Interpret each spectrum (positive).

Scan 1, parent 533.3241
{"x": [126.023, 462.268, 337.252, 355.260, 199.147, 173.131, 518.227, 319.238, 189.128, 159.094, 356.271, 480.272, 309.260, 462.231], "h": [100, 50, 35, 31, 30, 27, 23, 23, 21, 20, 17, 16, 14, 13], "ann": ["C2H8NO3S+", "C26H40NO4S+ (loss of H9NO3)", "", "C19H35N2O4+ (loss of C7H14O3S)", "C15H19+", "", "", "C19H31N2O2+", "C13H17O+", "", "C24H36O2+•", "", "C20H37S+", ""]}
-> C26H49N2O7S+; most likely C26H45NO7S as [M+NH4]+. No structure assigned. Class: Steroids and steroid derivatives. Observed at 248 s.
Candidates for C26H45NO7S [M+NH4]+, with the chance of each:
- taurohyocholic acid, CC(CCC(=O)NCCS(=O)(=O)O)C1CCC2C3C(O)C(O)C4CC(O)CCC4(C)C3CCC12C 0.27
- CC(CCC(=O)NCCS(=O)(=O)O)C1CCC2C3(O)CCC4CC(O)CCC4(C)C3CC(O)C12C 0.05
- CC(CCC(=O)NCCS(=O)(=O)O)C1CCC2(O)C3C(O)CC4CC(O)CCC4(C)C3CCC12C 0.04
- other 0.64

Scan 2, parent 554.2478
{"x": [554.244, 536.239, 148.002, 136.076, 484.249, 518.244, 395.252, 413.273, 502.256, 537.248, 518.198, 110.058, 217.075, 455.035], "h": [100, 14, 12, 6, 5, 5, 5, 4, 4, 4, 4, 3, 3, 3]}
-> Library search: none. Formula candidates: C25H42NNaO9P+ (74% of fragment height). Fragments with one fitting formula: 136.076 C8H10NO+. Commonly read as 136.076 (tyrosine immonium), though other structures fit. Observed at 281 s.

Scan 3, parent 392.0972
{"x": [152.057, 136.066, 135.028, 157.061, 153.060, 98.987, 102.058, 97.026, 173.111, 110.035, 99.034, 153.040, 172.115, 87.053], "h": [100, 19, 14, 10, 10, 9, 9, 8, 8, 7, 7, 6, 6, 5], "ann": ["C5H6N5O+", "", "C4H7O5+", "C6H9N2O3+", "", "", "", "", "", "", "", "C5H5N4O2+", "", ""]}
-> C12H19N5O8P+; most likely C12H18N5O8P as [M+H]+. No structure assigned. Observed at 113 s.
Candidates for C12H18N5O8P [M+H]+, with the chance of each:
- CCOP(=O)(O)OCC1OC(n2cnc3c(=O)[nH]c(N)nc32)C(O)C1O (in silico) 0.05
- CCOP(=O)(O)OC1C(CO)OC(n2cnc3c(=O)[nH]c(N)nc32)C1O 0.04
- CCC1(n2cnc3c(=O)[nH]c(N)nc32)OC(CO)C(OP(=O)(O)O)C1O 0.03
- other 0.88

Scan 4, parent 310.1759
{"x": [129.101, 110.071, 120.081, 84.079, 181.112, 147.116, 170.061, 144.104, 116.073, 226.155, 223.161, 223.102, 237.132, 103.054], "h": [100, 67, 62, 31, 26, 22, 18, 17, 16, 16, 16, 16, 16, 15], "ann": ["C6H13N2O+ (loss of C9H11NO3)", "C5H8N3+", "C8H10N+ (loss of C7H14N2O4)", "", "", "C11H15+ (loss of C4H9N3O4)", "C11H8NO+ (loss of C4H16N2O3)", "", "", "C11H20N3O2+ (loss of C4H4O2)", "", "", "", "C8H7+"]}
-> Ion formula probably C15H24N3O4+. Observed at 211 s.

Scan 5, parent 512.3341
{"x": [184.074, 125.001, 104.106, 327.153, 166.062, 211.212, 137.132, 393.177, 131.082, 258.125, 347.289, 325.176, 162.108, 169.106], "h": [100, 28, 24, 5, 5, 4, 4, 4, 4, 4, 4, 4, 3, 3], "ann": ["", "", "C5H14NO+", "", "C5H13NO3P+", "", "C10H17+", "", "", "", "", "", "", ""]}
-> Tentatively the lipid LPC 16:0;O (C24H50NO8P, [M+H]+). Observed at 371 s.

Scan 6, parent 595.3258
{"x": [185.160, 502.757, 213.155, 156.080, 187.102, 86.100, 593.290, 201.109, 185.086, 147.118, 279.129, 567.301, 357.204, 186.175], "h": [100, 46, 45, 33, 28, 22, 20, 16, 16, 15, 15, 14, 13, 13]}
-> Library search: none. No formula scored well. Fragments with one fitting formula: 156.080 C11H10N+. Observed at 199 s.

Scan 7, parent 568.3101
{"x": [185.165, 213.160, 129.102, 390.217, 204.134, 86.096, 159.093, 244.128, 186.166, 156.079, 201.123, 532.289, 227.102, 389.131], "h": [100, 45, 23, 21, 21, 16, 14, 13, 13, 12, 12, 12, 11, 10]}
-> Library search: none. No formula scored well. Neutral losses: 2 H2O to 532.289. Fragments with one fitting formula: 86.096 C5H12N+. Commonly read as 86.096 (leucine or isoleucine immonium), though other structures fit. Observed at 227 s.

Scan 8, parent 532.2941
{"x": [126.022, 478.264, 253.195, 353.247, 460.253, 335.239, 307.245, 199.152, 197.134, 479.265, 159.119, 145.100, 496.282, 462.272], "h": [100, 79, 44, 41, 40, 40, 39, 28, 26, 25, 23, 22, 17, 17], "ann": ["C2H8NO3S+", "C26H40NO5S+ (loss of 3 H2O)", "C19H25+", "C24H33O2+ (loss of C2H13NO6S)", "C26H38NO4S+ (loss of H8O4)", "C21H35OS+ (loss of C5H11NO7)", "C20H35S+", "C12H23S+", "C12H21S+", "", "", "C11H13+", "", ""]}
-> C26H46NO8S+; most likely C26H45NO8S as [M+H]+. No structure assigned. Class: Steroids and steroid derivatives. Observed at 260 s.
Candidates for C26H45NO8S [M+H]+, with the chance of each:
- CC(CC(O)C(=O)NCCS(=O)(=O)O)C1CCC2C3C(O)CC4CC(O)CCC4(C)C3CC(O)C12C 0.45
- CC(CC(O)C(=O)NCCS(=O)(=O)O)C1CC(O)C2C3C(O)CC4CC(O)CCC4(C)C3CCC12C 0.07
- other 0.48

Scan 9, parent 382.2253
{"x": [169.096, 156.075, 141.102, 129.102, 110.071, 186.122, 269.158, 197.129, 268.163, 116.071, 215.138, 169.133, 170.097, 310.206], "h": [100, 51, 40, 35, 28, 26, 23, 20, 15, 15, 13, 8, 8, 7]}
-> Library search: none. No formula scored well. Fragments with one fitting formula: 129.102 C6H13N2O+, 116.071 C5H10NO2+. Observed at 170 s.

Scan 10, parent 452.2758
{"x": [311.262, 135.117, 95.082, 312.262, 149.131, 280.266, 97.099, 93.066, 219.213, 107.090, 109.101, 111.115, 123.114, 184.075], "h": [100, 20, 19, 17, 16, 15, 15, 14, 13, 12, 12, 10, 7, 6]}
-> Ion formula probably C21H43NO7P+. Much of the strong signal is not assigned to this ion. Observed at 364 s.

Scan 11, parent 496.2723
{"x": [126.021, 335.238, 213.162, 175.113, 197.130, 177.128, 147.119, 159.115, 208.059, 163.114, 135.117, 145.100, 133.101, 105.068], "h": [100, 32, 23, 22, 22, 21, 21, 19, 19, 17, 17, 15, 15, 15], "ann": ["C2H8NO3S+", "", "", "", "", "C12H17O+", "", "", "C10H10NO4+", "C8H19OS+", "C10H15+", "C11H13+", "C10H13+", ""]}
-> Composition C26H42NO6S+; not identified further. A better scan would help confirm this. Observed at 260 s.

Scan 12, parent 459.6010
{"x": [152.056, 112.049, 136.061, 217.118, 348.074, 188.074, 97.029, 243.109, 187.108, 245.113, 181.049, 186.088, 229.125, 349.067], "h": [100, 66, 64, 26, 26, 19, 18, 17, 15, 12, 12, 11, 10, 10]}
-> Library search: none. No formula scored well. Fragments with one fitting formula: 97.029 C5H5O2+. Observed at 140 s.

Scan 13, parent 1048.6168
{"x": [1031.599, 516.302, 498.287, 480.278, 1032.594, 462.275, 533.326, 1033.596, 517.304, 538.288, 499.295, 463.272, 534.334, 481.288], "h": [100, 83, 81, 62, 61, 57, 51, 41, 37, 33, 32, 18, 13, 12], "ann": ["", "", "", "", "C52H92N2O14S2+•", "", "", "C51H91N3O14S2+•", "", "", "", "", "", ""]}
-> Composition C52H94N3O14S2+; not identified further. This ion alone may not settle the call. Observed at 276 s.

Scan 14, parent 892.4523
{"x": [531.264, 532.269, 694.334, 284.141, 385.191, 695.329, 513.254, 746.399, 248.128, 533.267, 199.146, 256.146, 136.074, 645.343], "h": [100, 33, 25, 14, 12, 9, 7, 7, 7, 7, 6, 5, 4, 4], "ann": ["", "", "", "", "", "", "", "", "C14H18NO3+", "", "", "", "", ""]}
-> Ion formula probably C44H62N9O11+. A better scan would help confirm this. Observed at 242 s.
Candidates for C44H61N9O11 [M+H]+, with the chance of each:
- CC(C)C(N)C(=O)NC(C(=O)NC(Cc1ccc(O)cc1)C(=O)N1CCCC1C(=O)NC(Cc1c[nH]c2ccccc12)C(=O)NC(C(=O)NC(CCC(N)=O)C(=O)O)C(C)O)C(C)C 0.25
- CC(C)C(N)C(=O)NC(C(=O)NC(Cc1ccc(O)cc1)C(=O)N1CCCC1C(=O)NC(Cc1c[nH]c2ccccc12)C(=O)NC(C(=O)NC(CCC(=O)O)C(N)=O)C(C)O)C(C)C (in silico) 0.03
- other 0.72

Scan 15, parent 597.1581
{"x": [136.060, 268.105, 462.103, 348.072, 330.068, 250.084, 97.026, 527.275, 188.078, 349.062, 425.228, 266.149, 141.095, 279.134], "h": [100, 21, 21, 16, 13, 12, 12, 10, 9, 8, 8, 7, 7, 7], "ann": ["", "", "", "", "", "", "", "", "C5H10N5O3+", "", "", "", "", ""]}
-> Tentatively Nc1ncnc2c1ncn2C1OC(COP(=O)(O)OC2C(CO)OC(n3cnc4c(N)ncnc43)C2O)C(O)C1O or a related isomer (C20H25N10O10P, [M+H]+). Class: Purine nucleotides. Observed at 141 s.
Candidates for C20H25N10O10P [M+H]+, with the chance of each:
- Nc1ncnc2c1ncn2C1OC(COP(=O)(O)OC2C(CO)OC(n3cnc4c(N)ncnc43)C2O)C(O)C1O 0.23
- Nc1ncnc2c1ncn2C1OC(COP(=O)(O)OC2C(O)C(CO)OC2n2cnc3c(N)ncnc32)C(O)C1O 0.18
- Nc1ncnc2c1ncn2C1OC(CO)C(OP(=O)(O)OC2C(CO)OC(n3cnc4c(N)ncnc43)C2O)C1O 0.07
- Nc1ncnc2c1ncn2C1OC(COP(=O)(O)OCC2OC(n3cnc4c(N)ncnc43)C(O)C2O)C(O)C1O 0.07
- other 0.45

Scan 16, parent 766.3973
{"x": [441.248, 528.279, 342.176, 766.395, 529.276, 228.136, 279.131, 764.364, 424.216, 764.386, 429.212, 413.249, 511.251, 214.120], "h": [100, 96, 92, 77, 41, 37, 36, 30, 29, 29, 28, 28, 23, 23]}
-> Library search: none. No formula scored well. Observed at 212 s.

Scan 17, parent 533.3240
{"x": [126.022, 337.256, 355.258, 462.261, 159.116, 209.136, 161.128, 229.146, 480.280, 199.149, 319.248, 208.058, 481.285, 155.082], "h": [100, 44, 23, 22, 21, 19, 18, 17, 17, 16, 15, 15, 15, 14], "ann": ["C2H8NO3S+", "", "C19H35N2O4+ (loss of C7H14O3S)", "", "C12H15+", "C13H21S+", "C7H17N2O2+", "C15H19NO+•", "C26H42NO5S+ (loss of 2 H2O + NH3)", "", "C17H35O5+", "", "C26H43NO5S+•", "C7H11N2O2+"]}
-> Likely taurohyocholic acid, CC(CCC(=O)NCCS(=O)(=O)O)C1CCC2C3C(O)C(O)C4CC(O)CCC4(C)C3CCC12C or a close isomer (C26H45NO7S, [M+NH4]+). Class: Steroids and steroid derivatives. Observed at 249 s.
Candidates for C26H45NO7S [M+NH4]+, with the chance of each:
- taurohyocholic acid, CC(CCC(=O)NCCS(=O)(=O)O)C1CCC2C3C(O)C(O)C4CC(O)CCC4(C)C3CCC12C 0.31
- CC(CCC(=O)NCCS(=O)(=O)O)C1CCC2C3(O)CCC4CC(O)CCC4(C)C3CC(O)C12C 0.10
- CC(CCC(=O)NCCS(=O)(=O)O)C1CCC2C3C(O)CC4CC(O)CCC4(C)C3(O)CCC12C 0.05
- CC(CCC(=O)NCCS(=O)(=O)O)C1CCC2(O)C3C(O)CC4CC(O)CCC4(C)C3CCC12C 0.04
- other 0.50

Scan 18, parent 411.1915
{"x": [177.053, 145.027, 147.043, 178.058, 149.060, 117.032, 119.047, 135.045, 115.087, 165.990, 130.106, 156.098, 159.094, 132.074], "h": [100, 63, 50, 14, 13, 12, 9, 8, 7, 6, 6, 6, 6, 6], "ann": ["C10H9O3+ feruloyl acylium", "", "C9H7O2+ coumaroyl acylium", "", "C9H9O2+", "", "", "C8H7O2+", "C5H11N2O+", "", "", "", "", ""]}
-> [M+H]+ of C23H26N2O5, probably COc1cc(C=CC(=O)NCCCCNC(=O)C=Cc2ccc(O)cc2)ccc1O. Class: Cinnamic acids and derivatives. Observed at 261 s.
Candidates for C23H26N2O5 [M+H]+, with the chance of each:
- COc1cc(C=CC(=O)NCCCCNC(=O)C=Cc2ccc(O)cc2)ccc1O 0.77
- other 0.23

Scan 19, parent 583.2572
{"x": [297.122, 583.253, 298.125, 299.134, 109.103, 393.976, 297.082, 104.054, 110.073, 267.112, 226.131, 127.087, 135.045, 165.057], "h": [100, 21, 10, 9, 8, 8, 8, 8, 7, 7, 7, 7, 6, 6], "ann": ["C17H17N2O3+", "precursor", "", "C12H19N4O5+", "", "", "C11H13N4O6+", "", "", "C16H15N2O2+", "", "C6H11N2O+", "C8H7O2+", ""]}
-> C33H35N4O6+; most likely C33H34N4O6 as [M+H]+. No structure assigned. Observed at 325 s.
Candidates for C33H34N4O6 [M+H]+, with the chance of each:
- C=CC1=C(C)C(=O)NC1=Cc1[nH]c(Cc2[nH]c3c(c2CCC(=O)O)C(C)C2=C(C=C)C(=O)NC2=C3)c(CCC(=O)O)c1C 0.16
- COc1cn2c(c(Cc3c4n(cc(OC)c3=O)-c3c(ccnc3CC(C)C)C4O)c1=O)C(=O)c1ccnc(CC(C)C)c1-2 (in silico) 0.09
- other 0.75

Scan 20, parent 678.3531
{"x": [462.277, 337.257, 463.275, 136.075, 129.093, 171.113, 126.013, 185.130, 126.027, 209.139, 199.148, 200.147, 116.065, 480.305], "h": [100, 45, 25, 17, 17, 16, 15, 15, 14, 13, 13, 13, 12, 12], "ann": ["C27H42O4S+•", "", "", "C8H10NO+", "", "", "C6H6OS+•", "", "", "C9H21O5+", "C15H19+", "C11H22NS+", "", ""]}
-> Ion formula probably C32H56NO12S+. A better scan would help confirm this. Observed at 263 s.
Candidates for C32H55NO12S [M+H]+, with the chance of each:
- CC(CCC(=O)NCCS(=O)(=O)O)C1CCC2C3C(O)CC4CC(OC5OC(CO)C(O)C(O)C5O)CCC4(C)C3CC(O)C12C 0.34
- other 0.66

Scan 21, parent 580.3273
{"x": [148.003, 544.309, 526.302, 542.282, 418.304, 149.994, 416.288, 107.083, 120.080, 209.106, 149.003, 157.104, 184.084, 201.093], "h": [100, 30, 24, 19, 9, 9, 8, 8, 8, 8, 8, 7, 6, 6], "ann": ["", "", "", "", "", "", "", "", "C8H10N+", "", "", "C9H17S+", "", ""]}
-> Tentatively CC(CCCC(C)C1CCC2C3C(O)CC4CC(O)CC(O)C4(C)C3CCC12C)C(=O)NCCS(=O)(=O)O or a related isomer (C29H51NO7S, [M+Na]+). Class: Steroids and steroid derivatives. Observed at 296 s.
Candidates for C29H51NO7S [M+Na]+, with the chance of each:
- CC(CCCC(C)C1CCC2C3C(O)CC4CC(O)CC(O)C4(C)C3CCC12C)C(=O)NCCS(=O)(=O)O 0.20
- CC(CCCC(C)C1CCC2C3C(O)CC4CC(O)CCC4(C)C3CC(O)C12C)C(=O)NCCS(=O)(=O)O 0.08
- CC(CCCC(C)C1CCC2C3CC(O)C4(O)CC(O)CCC4(C)C3CCC12C)C(=O)NCCS(=O)(=O)O (in silico) 0.03
- other 0.69

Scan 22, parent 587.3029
{"x": [371.203, 318.127, 585.333, 185.092, 157.095, 187.108, 215.139, 171.113, 319.135, 354.178, 129.103, 211.153, 300.155, 143.118], "h": [100, 96, 77, 64, 64, 41, 35, 35, 34, 27, 25, 24, 23, 23], "ann": ["", "", "", "C8H13N2O3+", "", "C8H15N2O3+", "C10H19N2O3+", "C8H15N2O2+", "", "", "", "", "C13H22N3O5+", "C7H15N2O+"]}
-> C25H43N6O10+; most likely C25H42N6O10 as [M+H]+. No structure assigned. Class: Carboxylic acids and derivatives. A better scan would help confirm this. Observed at 191 s.
Candidates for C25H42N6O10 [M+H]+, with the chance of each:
- CC(C)CC(NC(=O)CN)C(=O)NC(C(=O)N1CCCC1C(=O)NC(CO)C(=O)NC(CC(=O)O)C(=O)O)C(C)C (in silico) 0.10
- other 0.90

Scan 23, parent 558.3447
{"x": [504.313, 269.189, 379.299, 126.022, 377.288, 185.134, 213.162, 502.296, 253.196, 187.148, 255.211, 395.295, 199.149, 281.229], "h": [100, 74, 66, 54, 51, 47, 45, 43, 43, 42, 40, 37, 35, 35], "ann": ["C29H46NO4S+ (loss of 3 H2O)", "C19H25O+", "C27H39O+ (loss of C2H13NO6S)", "C2H8NO3S+", "", "", "C16H21+", "", "C16H29S+", "C14H19+", "C19H27+", "", "C15H19+", "C18H33S+"]}
-> C29H52NO7S+; most likely C29H51NO7S as [M+H]+. No structure assigned. Class: Steroids and steroid derivatives. Observed at 291 s.
Candidates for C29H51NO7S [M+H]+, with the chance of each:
- CC(CCCC(C)C1CCC2C3C(O)CC4CC(O)CC(O)C4(C)C3CCC12C)C(=O)NCCS(=O)(=O)O 0.08
- CC(CCCC(C)C1CCC2C3C(O)CC4CC(O)CCC4(C)C3CC(O)C12C)C(=O)NCCS(=O)(=O)O 0.04
- other 0.88

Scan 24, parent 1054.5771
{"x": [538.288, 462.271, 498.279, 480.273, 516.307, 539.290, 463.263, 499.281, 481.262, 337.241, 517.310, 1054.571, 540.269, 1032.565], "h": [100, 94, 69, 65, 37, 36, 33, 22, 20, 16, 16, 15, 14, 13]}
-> Composition C52H90N2NaO14S2+; not identified further. The selected precursor is its M+1 isotope peak. Observed at 275 s.

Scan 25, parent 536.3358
{"x": [184.071, 104.108, 185.076, 86.096, 148.003, 213.167, 133.102, 124.996, 463.251, 110.071, 181.092, 104.090, 171.111, 161.017], "h": [100, 28, 17, 12, 11, 11, 10, 8, 7, 7, 6, 6, 6, 5], "ann": ["C9H12O4+•", "C5H14NO+", "", "C5H12N+", "", "", "C10H13+", "", "", "", "", "", "", ""]}
-> Tentatively the lipid PC 18:1 (C26H50NO8P, [M+H]+). Observed at 331 s.

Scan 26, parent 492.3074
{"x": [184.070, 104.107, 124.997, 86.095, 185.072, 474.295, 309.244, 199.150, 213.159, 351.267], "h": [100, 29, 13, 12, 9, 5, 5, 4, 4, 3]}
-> Composition C24H47NO7P+; not identified further. A better scan would help confirm this. Observed at 356 s.

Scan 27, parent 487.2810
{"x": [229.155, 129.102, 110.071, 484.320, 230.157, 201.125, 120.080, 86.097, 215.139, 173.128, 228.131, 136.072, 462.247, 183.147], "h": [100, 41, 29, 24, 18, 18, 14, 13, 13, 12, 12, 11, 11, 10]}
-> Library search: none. No formula scored well. Fragments with one fitting formula: 120.080 C8H10N+. Observed at 235 s.

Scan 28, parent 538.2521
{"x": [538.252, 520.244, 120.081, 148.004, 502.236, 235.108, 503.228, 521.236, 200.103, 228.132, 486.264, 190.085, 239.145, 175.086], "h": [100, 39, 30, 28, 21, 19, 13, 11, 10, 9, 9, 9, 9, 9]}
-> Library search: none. No formula scored well. Fragments with one fitting formula: 120.081 C8H10N+. Commonly read as 120.081 (phenylalanine immonium), though other structures fit. Observed at 303 s.

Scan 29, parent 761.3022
{"x": [299.139, 475.169, 300.142, 110.072, 476.174, 120.081, 263.141, 271.152, 109.070, 398.209, 136.072, 177.057, 86.097, 327.126], "h": [100, 41, 23, 10, 10, 7, 4, 4, 4, 4, 4, 4, 4, 3], "ann": ["C17H19N2O3+", "C23H27N2O9+", "", "", "", "C8H10N+", "", "C14H23O5+", "", "", "", "", "", ""]}
-> Tentatively Bilirubin glucuronide, C=CC1=C(C)C(=Cc2[nH]c(Cc3[nH]c(C=C4NC(=O)C(C)=C4C=C)c(C)c3CCC(=O)O)c(CCC(=O)OC3OC(C(=O)O)C(O)C(O)C3O)c2C)NC1=O or a related isomer (C39H44N4O12, [M+H]+). Class: Tetrapyrroles and derivatives. Observed at 336 s.
Candidates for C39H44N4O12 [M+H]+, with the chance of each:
- Bilirubin glucuronide, C=CC1=C(C)C(=Cc2[nH]c(Cc3[nH]c(C=C4NC(=O)C(C)=C4C=C)c(C)c3CCC(=O)O)c(CCC(=O)OC3OC(C(=O)O)C(O)C(O)C3O)c2C)NC1=O 0.23
- mono(glucosyluronic acid)bilirubin, C=CC1=C(C)C(=Cc2[nH]c(Cc3[nH]c(C=C4NC(=O)C(C)=C4C=C)c(C)c3CCC(=O)OC3OC(C(=O)O)C(O)C(O)C3O)c(CCC(=O)O)c2C)NC1=O 0.21
- C=CC1=C(C)C(=Cc2[nH]c(Cc3[nH]c(C=C4NC(=O)C(C)=C4C=C)c(C)c3CCC(=O)O)c(CCC(=O)OC3C(O)C(O)OC(C(=O)O)C3O)c2C)NC1=O 0.03
- C=CC1=C(C)C(=Cc2[nH]c(Cc3[nH]c(C=C4NC(=O)C(C)=C4C=C)c(C)c3CCC(=O)O)c(CCC(=O)OC3C(O)OC(C(=O)O)C(O)C3O)c2C)NC1=O 0.03
- other 0.50

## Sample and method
Source: Mus musculus
MS platform: maXis
Study design: Antibiotic-treated mice were gavaged with individual bile acids (glycocholic, taurocholic, tyrosocholic, or a phenylalanocholic/leucocholic/tyrosocholic mix) or vehicle. Tissues and blood from many body sites were profiled by LC-MS to map bile acid distribution.
Sample: background: antibiotic treated (ampicillin, vancomycin, neomycin, metronidazole); treatment: gavage of Tyrosocholic acid; method: C18 reverse phase, ESI positive, maXis Impact HD; health: healthy; extract: methanol-water (7:3); material: stomach
Title: Antibiotic Mice All Tissue
